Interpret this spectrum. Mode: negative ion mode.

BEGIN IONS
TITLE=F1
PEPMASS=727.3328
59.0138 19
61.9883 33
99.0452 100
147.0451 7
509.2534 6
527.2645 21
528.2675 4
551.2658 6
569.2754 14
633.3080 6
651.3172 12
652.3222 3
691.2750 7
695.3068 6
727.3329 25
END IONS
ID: Low-mass fragments fit 99.0452 C5H7O2-, 59.0138 C2H3O2-. No formula scored well. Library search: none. Energy setting: 27.5.

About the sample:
Study organism: Melia azedarach
Mass spectrometer: Q Exactive
Study: Reference metabolome of Melia azedarach, several tissues, redundant spectra removed
